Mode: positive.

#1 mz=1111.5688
423.3635 <100> <C30H47O+>, 145.0501 <32> <C6H9O4+>, 424.3682 <24>, 405.3516 <22> <C30H45+>, 205.0717 <17> <C8H13O6+>, 127.0393 <14> <C6H7O3+>, 567.4030 <12>, 441.3741 <11> <C30H49O2+>, 187.0596 <10>, 333.1153 <8>,
217.1961 <8> <C16H25+>, 599.3939 <7>, 129.0555 <7> <C6H9O3+>, 203.1799 <7> <C15H23+>
-> Tentative composition C56H87O22+. (p = 0.56). Elutes at 6.3 min.

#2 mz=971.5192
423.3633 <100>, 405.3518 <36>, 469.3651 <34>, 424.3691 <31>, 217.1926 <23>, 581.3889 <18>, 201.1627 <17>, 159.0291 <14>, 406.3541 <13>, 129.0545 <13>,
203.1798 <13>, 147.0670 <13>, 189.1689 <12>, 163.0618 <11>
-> Low-mass fragments fit 147.0670 C7H7N4+. No formula scored well. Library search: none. Elutes at 6.4 min.

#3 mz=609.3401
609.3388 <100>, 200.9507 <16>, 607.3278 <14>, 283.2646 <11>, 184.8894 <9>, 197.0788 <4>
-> Tentative composition C34H50NaO8+. Elutes at 10.3 min.

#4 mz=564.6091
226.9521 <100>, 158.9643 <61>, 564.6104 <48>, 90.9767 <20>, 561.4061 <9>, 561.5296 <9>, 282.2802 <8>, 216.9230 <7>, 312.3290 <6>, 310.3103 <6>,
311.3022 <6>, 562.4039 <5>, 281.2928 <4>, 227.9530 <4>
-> Reads as inorganic or metal-containing ion. (p = 0.80). Elutes at 11.5 min.

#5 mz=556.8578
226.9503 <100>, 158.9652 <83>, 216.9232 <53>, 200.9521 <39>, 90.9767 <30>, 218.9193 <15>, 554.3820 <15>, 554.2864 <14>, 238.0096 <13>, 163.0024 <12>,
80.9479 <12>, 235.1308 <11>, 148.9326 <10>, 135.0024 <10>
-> Reads as inorganic or metal-containing ion. (p = 0.80). Elutes at 13.1 min.

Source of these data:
Source given for the study: food metagenome
Instrument: maXis
Preparation in this study: Food powders extracted with ethanol or methanol (10x dilution); C18 reversed-phase UHPLC, Bruker maXis Impact QTOF, positive mode LC-MS/MS.
Run details: extract: methanol; material: peanut powder with amylase; method: C18 RP-UHPLC maXis positive
Project: Peanut powders and RUSF
MassIVE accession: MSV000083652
